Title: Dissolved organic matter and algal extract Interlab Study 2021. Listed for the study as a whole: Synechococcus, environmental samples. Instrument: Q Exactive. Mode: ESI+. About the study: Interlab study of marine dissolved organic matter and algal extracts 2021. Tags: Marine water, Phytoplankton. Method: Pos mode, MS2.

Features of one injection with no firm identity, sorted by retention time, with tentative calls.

{"Spectrum": "S1", "ParentMz": 504.3013, "RtSeconds": 293, "m_z": [59.0503, 70.0662, 72.0818, 86.0974, 87.0451, 89.0607, 95.0501, 99.0449, 111.0449, 117.0554, 133.0865, 161.0817, 177.1129, 487.1605], "I": [243, 49, 32, 56, 54, 382, 41, 34, 34, 999, 253, 95, 72, 31], "ion": ["C3H7O+", "", "", "", "C4H7O2+", "C4H9O2+", "C6H7O+", "", "", "C5H9O3+", "", "C7H13O4+", "C8H17O4+", ""]}
Result: Likely COC(=O)COCCOCCOCCOCCOCCOCCOCCOCCOCCO (C21H42O12, [M+NH4]+). Likely class: Carboxylic acids and derivatives.
Structure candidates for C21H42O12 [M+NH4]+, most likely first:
COC(=O)COCCOCCOCCOCCOCCOCCOCCOCCOCCO: 0.75
none of these: 0.25

{"Spectrum": "S2", "ParentMz": 474.2550, "RtSeconds": 294, "m_z": [59.0503, 83.0501, 86.0975, 87.0451, 89.0607, 95.0501, 103.0399, 103.0762, 109.0657, 117.0554, 133.0864, 147.0661, 161.0817, 474.2516], "I": [289, 56, 106, 180, 90, 54, 536, 59, 47, 999, 46, 50, 88, 85], "ion": ["C3H7O+", "C5H7O+", "", "C4H7O2+", "C4H9O2+", "C6H7O+", "C4H7O3+", "C5H11O2+", "C7H9O+", "C5H9O3+", "", "C6H11O4+", "C7H13O4+", ""]}
Result: Tentatively COC(=O)COCCOCCOCCOCCOCCOCCOCCOCC(=O)O (C19H36O12, [M+NH4]+). Likely class: Carboxylic acids and derivatives.
Structure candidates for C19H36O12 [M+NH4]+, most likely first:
COC(=O)COCCOCCOCCOCCOCCOCCOCCOCC(=O)O: 0.68
none of these: 0.32

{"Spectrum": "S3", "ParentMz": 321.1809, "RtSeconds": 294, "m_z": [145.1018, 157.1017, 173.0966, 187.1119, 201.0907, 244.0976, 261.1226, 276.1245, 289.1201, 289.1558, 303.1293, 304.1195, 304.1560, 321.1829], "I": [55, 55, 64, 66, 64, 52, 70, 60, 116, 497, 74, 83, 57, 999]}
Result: Tentative formulas, best first: C17H25N2O4+ (score 0.93, explains 55%). If right, neutral C17H24N2O4, [M+H]+. If C17H25N2O4+: main product ions: 304.1560 C17H22NO4+, 289.1558 C16H21N2O3+, 276.1245 C15H18NO4+, 244.0976 C14H14NO3+, 173.0966 C12H13O+, 157.1017 C12H13+. Mass differences fit NH3 to 304.1560, CH4O to 289.1558, C2H7N to 276.1245.

{"Spectrum": "S4", "ParentMz": 382.1493, "RtSeconds": 295, "m_z": [173.0967, 189.0911, 201.0916, 213.0925, 215.1071, 217.0861, 231.1019, 259.0966, 304.1200, 319.1196, 350.1266, 364.1408, 365.1223, 382.1524], "I": [717, 604, 695, 574, 628, 685, 583, 606, 652, 643, 681, 999, 639, 775], "ion": ["C12H13O+", "", "C13H13O2+", "C14H13O2+", "C14H15O2+", "", "", "", "C16H18NO5+ loss of C2H6O3", "C17H19O6+ loss of CH5NO2", "C17H20NO7+ loss of CH4O", "C18H22NO7+ loss of H2O", "", "C18H24NO8+ precursor"]}
Result: Tentative composition C18H24NO8+.

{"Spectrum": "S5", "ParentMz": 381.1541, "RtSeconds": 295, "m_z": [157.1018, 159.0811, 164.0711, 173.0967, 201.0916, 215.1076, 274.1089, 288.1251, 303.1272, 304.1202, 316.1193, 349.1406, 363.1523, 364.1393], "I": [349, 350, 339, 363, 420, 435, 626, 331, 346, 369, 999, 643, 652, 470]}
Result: Ion C19H25O8+, likely [M+H]+ of C19H24O8; structure open.

{"Spectrum": "S6", "ParentMz": 379.1504, "RtSeconds": 295, "m_z": [196.0612, 227.1070, 273.1149, 274.1084, 288.1249, 301.1112, 315.1266, 316.1196, 319.1252, 333.1372, 347.1234, 347.1617, 361.1354, 379.1484], "I": [258, 245, 262, 495, 275, 233, 254, 999, 246, 273, 476, 688, 396, 556], "ion": ["C9H10NO4+", "", "C16H17O4+", "C15H16NO4+", "C16H18NO4+ loss of C2H5NO3", "", "", "C17H18NO5+ loss of CH5NO2", "", "", "", "", "", "C18H23N2O7+ precursor"]}
Result: Tentative composition C18H23N2O7+. The call may need more than this one scan.

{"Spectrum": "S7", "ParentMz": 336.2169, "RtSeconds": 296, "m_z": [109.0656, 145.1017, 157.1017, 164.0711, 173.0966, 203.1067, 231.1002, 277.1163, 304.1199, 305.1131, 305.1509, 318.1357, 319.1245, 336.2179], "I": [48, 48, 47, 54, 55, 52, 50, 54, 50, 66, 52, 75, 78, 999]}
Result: Tentative composition C19H30NO4+.

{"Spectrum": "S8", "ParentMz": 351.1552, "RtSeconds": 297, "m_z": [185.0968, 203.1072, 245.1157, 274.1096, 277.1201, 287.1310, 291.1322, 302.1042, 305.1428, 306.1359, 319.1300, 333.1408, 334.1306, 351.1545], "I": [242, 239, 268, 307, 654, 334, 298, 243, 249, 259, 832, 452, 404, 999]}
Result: Mass differences fit NH3 to 334.1306, CH3NO to 306.1359.

{"Spectrum": "S9", "ParentMz": 264.1958, "RtSeconds": 297, "m_z": [58.0663, 59.0503, 69.0709, 91.0552, 119.0862, 129.0917, 159.0808, 172.1338, 177.0911, 204.1006, 231.1501, 233.1295, 246.1124, 264.1969], "I": [140, 40, 55, 669, 34, 35, 33, 297, 30, 30, 47, 46, 32, 999], "ion": ["C3H8N+", "C3H7O+", "C5H9+", "C7H7+", "C9H11+", "C7H13O2+", "", "C9H18NO2+ loss of C7H8", "", "", "", "", "", "C16H26NO2+ precursor"]}
Result: Ion C16H26NO2+, likely [M]+ of C16H26NO2; structure open. Likely class: Benzene and substituted derivatives.

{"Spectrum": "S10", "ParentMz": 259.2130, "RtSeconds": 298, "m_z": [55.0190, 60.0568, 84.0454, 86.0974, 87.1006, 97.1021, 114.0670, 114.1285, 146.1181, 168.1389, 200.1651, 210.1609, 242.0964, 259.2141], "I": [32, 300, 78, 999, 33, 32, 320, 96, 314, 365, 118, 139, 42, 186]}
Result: Tentative formulas, best first: C12H27N4O2+ (score 0.86, explains 65%). If right, neutral C12H26N4O2, [M+H]+. If C12H27N4O2+: fragments: 210.1609 C11H20N3O+, 200.1651 C11H22NO2+, 168.1389 C10H18NO+, 146.1181 C7H16NO2+, 114.1285 C7H16N+, 114.0670 C4H8N3O+, 86.0974 C5H12N+, 84.0454 C4H6NO+.

{"Spectrum": "S11", "ParentMz": 251.1854, "RtSeconds": 298, "m_z": [57.0346, 59.0503, 60.0536, 99.0813, 117.0917, 119.0862, 163.0760, 175.1336, 191.1063, 192.1017, 220.0610, 220.0972, 234.1130, 251.1836], "I": [51, 999, 22, 11, 122, 12, 10, 10, 13, 10, 11, 10, 12, 76], "ion": ["C3H5O+", "C3H7O+", "", "", "C6H13O2+", "", "", "", "", "", "", "", "", ""]}
Result: Tentatively Tetrapropylene glycol, CC(O)COC(C)COC(C)COC(C)CO (C12H26O5, [M+H]+). Likely class: Organooxygen compounds.
Structure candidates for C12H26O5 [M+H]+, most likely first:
Tetrapropylene glycol, CC(O)COC(C)COC(C)COC(C)CO: 0.53
CC(O)COCC(C)OC(C)COCC(C)O: 0.07
1-[2-[2-(2-hydroxypropoxy)propoxy]propoxy]propan-2-ol, CC(O)COCC(C)OCC(C)OCC(C)O: 0.06
3-[3-[3-(3-hydroxypropoxy)propoxy]propoxy]propan-1-ol, OCCCOCCCOCCCOCCCO: 0.04
none of these: 0.30

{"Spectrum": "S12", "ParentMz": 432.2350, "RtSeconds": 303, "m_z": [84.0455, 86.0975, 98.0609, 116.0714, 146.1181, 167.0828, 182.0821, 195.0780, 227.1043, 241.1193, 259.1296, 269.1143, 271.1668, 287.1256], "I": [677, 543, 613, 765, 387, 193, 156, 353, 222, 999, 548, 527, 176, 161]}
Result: Low-mass fragments fit 167.0828 C8H11N2O2+, 146.1181 C7H16NO2+, 116.0714 C5H10NO2+, 98.0609 C5H8NO+, 86.0975 C5H12N+.

{"Spectrum": "S13", "ParentMz": 388.2441, "RtSeconds": 304, "m_z": [72.0819, 84.0454, 86.0975, 95.0501, 98.0609, 116.0714, 138.0919, 146.1181, 170.1182, 183.1141, 197.1294, 215.1399, 225.1251, 243.1354], "I": [467, 177, 782, 148, 212, 423, 145, 481, 266, 339, 788, 999, 343, 294], "ion": ["C4H10N+", "C4H6NO+", "C5H12N+", "C6H7O+", "C5H8NO+", "C5H10NO2+", "C8H12NO+", "C7H16NO2+", "C9H16NO2+", "C9H15N2O2+", "C10H17N2O2+", "C10H19N2O3+", "C11H17N2O3+", "C11H19N2O4+"]}
Result: Tentative composition C18H34N3O6+.

{"Spectrum": "S14", "ParentMz": 412.1599, "RtSeconds": 305, "m_z": [83.0502, 95.0501, 109.0656, 119.0862, 173.0966, 189.0915, 201.0918, 203.1074, 213.0921, 227.1080, 243.1022, 377.1198, 394.1497, 395.1302], "I": [999, 836, 829, 758, 832, 782, 827, 742, 707, 721, 721, 702, 764, 779], "ion": ["C5H7O+", "C6H7O+", "C7H9O+", "C9H11+", "C12H13O+", "C12H13O2+", "C13H13O2+", "C13H15O2+", "C14H13O2+", "C15H15O2+", "C15H15O3+", "", "", ""]}
Result: Tentative composition C19H26NO9+.

{"Spectrum": "S15", "ParentMz": 358.2013, "RtSeconds": 306, "m_z": [70.0663, 83.0502, 86.0975, 93.0708, 99.0450, 105.0707, 107.0864, 123.0812, 135.0810, 148.1127, 149.1159, 175.0761, 257.1185, 358.2022], "I": [41, 47, 45, 50, 44, 43, 42, 46, 47, 914, 70, 42, 43, 999], "ion": ["C4H8N+", "C5H7O+", "C5H12N+", "C7H9+", "C5H7O2+", "C8H9+", "C8H11+", "", "", "C10H14N+", "", "C11H11O2+", "C16H17O3+", "C21H28NO4+ precursor"]}
Result: Tentative composition C21H28NO4+.

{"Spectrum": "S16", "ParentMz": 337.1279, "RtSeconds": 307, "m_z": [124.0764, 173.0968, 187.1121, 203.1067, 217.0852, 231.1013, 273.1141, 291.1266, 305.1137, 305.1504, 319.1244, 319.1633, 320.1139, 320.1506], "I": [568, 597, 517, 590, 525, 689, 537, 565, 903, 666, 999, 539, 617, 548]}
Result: Ion C17H21O7+, likely [M+H]+ of C17H20O7; structure open.

{"Spectrum": "S17", "ParentMz": 426.1748, "RtSeconds": 307, "m_z": [83.0501, 95.0501, 103.0398, 109.0656, 173.0968, 201.0916, 213.0924, 215.1074, 231.1020, 243.1023, 257.1177, 285.1141, 391.1406, 409.1538], "I": [487, 550, 999, 481, 490, 458, 450, 495, 459, 481, 463, 431, 505, 482], "ion": ["C5H7O+", "C6H7O+", "C4H7O3+", "C7H9O+", "C12H13O+", "C13H13O2+", "C14H13O2+", "C14H15O2+", "", "C15H15O3+", "", "C17H17O4+", "C20H23O8+ loss of H2O + NH3", ""]}
Result: Tentative composition C20H28NO9+. This scan alone may not settle the call.

{"Spectrum": "S18", "ParentMz": 339.1439, "RtSeconds": 308, "m_z": [74.0247, 80.0505, 95.0864, 119.0862, 133.1017, 161.0966, 166.0868, 175.1124, 202.1232, 203.1073, 207.1387, 234.1494, 262.1444, 294.1707], "I": [317, 379, 732, 262, 307, 280, 222, 638, 369, 548, 306, 286, 300, 999], "ion": ["", "", "C7H11+", "C9H11+", "", "C11H13O+", "", "C12H15O+", "", "C13H15O2+", "C13H19O2+", "", "", ""]}
Result: Ion C17H23O7+, likely [M+H]+ of C17H22O7; structure open. This scan alone may not settle the call.

{"Spectrum": "S19", "ParentMz": 348.2171, "RtSeconds": 309, "m_z": [109.0657, 145.1018, 157.1019, 173.0966, 176.1441, 201.0911, 215.1071, 243.1000, 281.1501, 303.1266, 316.1927, 317.1129, 331.1234, 348.2185], "I": [30, 30, 33, 30, 69, 31, 35, 31, 47, 34, 109, 34, 34, 999], "ion": ["C7H9O+", "", "C12H13+", "C12H13O+", "C12H18N+", "", "C14H15O2+", "", "", "", "C19H26NO3+ loss of CH4O", "", "", "C20H30NO4+ precursor"]}
Result: Tentative composition C20H30NO4+.

{"Spectrum": "S20", "ParentMz": 340.1392, "RtSeconds": 309, "m_z": [74.0247, 80.0505, 95.0864, 119.0862, 133.1017, 140.0711, 161.0966, 175.1124, 202.1232, 203.1073, 207.1387, 234.1494, 262.1446, 294.1708], "I": [340, 406, 744, 268, 301, 221, 307, 638, 371, 557, 309, 276, 295, 999], "ion": ["C2H4NO2+", "C5H6N+", "C7H11+", "C9H11+", "", "C7H10NO2+", "C11H13O+", "C12H15O+", "C13H16NO+", "C13H15O2+", "C13H19O2+", "C14H20NO2+", "C15H20NO3+ loss of CH2O4", ""]}
Result: The ion is C16H22NO7+.

{"Spectrum": "S21", "ParentMz": 354.1915, "RtSeconds": 310, "m_z": [88.0403, 94.0661, 95.0865, 119.0863, 145.1018, 173.0968, 187.1123, 203.1072, 231.1024, 276.1245, 308.1864, 322.1296, 336.1454, 354.1915], "I": [432, 208, 494, 169, 153, 180, 163, 156, 159, 155, 999, 210, 216, 928], "ion": ["C3H6NO2+", "C6H8N+", "C7H11+", "C9H11+", "", "C12H13O+", "C13H15O+", "C13H15O2+", "", "C15H18NO4+ loss of C3H10O2", "", "", "", "C18H28NO6+ precursor"]}
Result: The ion is C18H28NO6+.

{"Spectrum": "S22", "ParentMz": 333.1335, "RtSeconds": 310, "m_z": [107.0864, 119.0863, 157.1023, 171.1174, 173.0964, 185.0969, 199.1127, 227.1075, 241.1226, 273.1196, 287.1310, 301.1188, 315.0989, 315.1303], "I": [170, 190, 214, 189, 175, 207, 222, 265, 202, 257, 213, 305, 999, 193], "ion": ["C8H11+", "C9H11+", "C12H13+", "C13H15+", "C12H13O+", "C13H13O+", "C14H15O+", "C15H15O2+", "", "", "", "", "", ""]}
Result: Ion C18H21O6+, likely [M+H]+ of C18H20O6; structure open.

{"Spectrum": "S23", "ParentMz": 362.2324, "RtSeconds": 313, "m_z": [81.0709, 83.0502, 95.0865, 105.0708, 114.0922, 140.1439, 177.0913, 272.2009, 303.1304, 317.1431, 331.1288, 344.1541, 345.1417, 362.2341], "I": [33, 31, 40, 31, 49, 39, 30, 33, 31, 33, 35, 33, 54, 999], "ion": ["C6H9+", "C5H7O+", "C7H11+", "C8H9+", "C6H12NO+", "C9H18N+", "C11H13O2+", "", "", "", "", "", "", "C21H32NO4+ precursor"]}
Result: Tentative composition C21H32NO4+.

{"Spectrum": "S24", "ParentMz": 286.1801, "RtSeconds": 314, "m_z": [91.0550, 95.0865, 96.0816, 99.0449, 107.0863, 111.0447, 131.0861, 169.1018, 184.1703, 226.1081, 226.1600, 254.1023, 259.1463, 286.1811], "I": [16, 18, 42, 16, 16, 15, 16, 17, 82, 17, 57, 23, 20, 999], "ion": ["C7H7+", "C7H11+", "C6H10N+", "C5H7O2+", "C8H11+", "C6H7O2+", "C10H11+", "C13H13+", "", "", "C16H20N+ loss of C2H4O2", "", "", "C18H24NO2+ precursor"]}
Result: The ion is C18H24NO2+.

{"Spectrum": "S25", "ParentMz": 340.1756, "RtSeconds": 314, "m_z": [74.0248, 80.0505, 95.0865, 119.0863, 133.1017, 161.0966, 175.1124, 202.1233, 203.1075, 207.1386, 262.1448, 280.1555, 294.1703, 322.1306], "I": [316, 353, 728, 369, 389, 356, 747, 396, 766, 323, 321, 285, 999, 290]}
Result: Mass differences fit C2H4O2 to 280.1555. Low-mass fragments fit 119.0863 C9H11+, 95.0865 C7H11+.

{"Spectrum": "S26", "ParentMz": 363.1437, "RtSeconds": 315, "m_z": [76.0404, 81.0710, 95.0865, 105.0708, 107.0864, 109.1021, 257.1192, 272.2019, 285.1182, 299.1304, 303.1301, 317.1429, 331.1287, 345.1426], "I": [729, 570, 710, 521, 467, 532, 467, 546, 483, 511, 497, 536, 648, 999], "ion": ["", "C6H9+", "C7H11+", "C8H9+", "C8H11+", "C8H13+", "C16H17O3+", "", "", "C18H19O4+ loss of CH2O2 + H2O", "", "", "", ""]}
Result: The ion is C19H23O7+. Possibly formed in the source.

{"Spectrum": "S27", "ParentMz": 404.2433, "RtSeconds": 317, "m_z": [93.0708, 95.0501, 105.0707, 107.0863, 109.0656, 111.0449, 135.0812, 136.0629, 159.0812, 299.1322, 359.1542, 386.2353, 387.1524, 404.2476], "I": [43, 52, 44, 43, 46, 41, 48, 69, 43, 45, 46, 179, 46, 999], "ion": ["C7H9+", "C6H7O+", "C8H9+", "C8H11+", "C7H9O+", "C6H7O2+", "", "", "C11H11O+", "", "", "C23H32NO4+ loss of H2O", "", "C23H34NO5+ precursor"]}
Result: Tentative composition C23H34NO5+.

{"Spectrum": "S28", "ParentMz": 430.2445, "RtSeconds": 317, "m_z": [81.0710, 84.0819, 86.0974, 95.0501, 95.0864, 99.0450, 102.0923, 109.0657, 115.0398, 123.1176, 159.0660, 216.1239, 217.1265, 395.1309], "I": [145, 113, 50, 50, 51, 106, 92, 57, 173, 306, 276, 999, 87, 51], "ion": ["C6H9+", "C5H10N+ tetrahydropyridinium (piperidine type)", "C5H12N+", "C6H7O+", "C7H11+", "C5H7O2+", "C5H12NO+", "C7H9O+", "C5H7O3+", "C9H15+", "C7H11O4+", "C10H18NO4+", "", ""]}
Result: Likely COC(=O)CCC(=O)OCCN1C(C)(C)CC(OC(=O)CCC(=O)OC)CC1(C)C (C21H35NO8, [M+H]+).
Structure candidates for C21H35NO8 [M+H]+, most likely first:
COC(=O)CCC(=O)OCCN1C(C)(C)CC(OC(=O)CCC(=O)OC)CC1(C)C: 0.74
none of these: 0.26

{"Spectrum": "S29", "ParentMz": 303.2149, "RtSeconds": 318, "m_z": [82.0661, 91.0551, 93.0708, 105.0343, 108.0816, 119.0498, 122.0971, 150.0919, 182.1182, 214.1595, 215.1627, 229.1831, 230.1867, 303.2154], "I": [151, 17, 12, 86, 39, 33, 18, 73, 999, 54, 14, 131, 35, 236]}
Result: Tentative composition C19H28NO2+. What was isolated is the M+1 isotope of that ion.
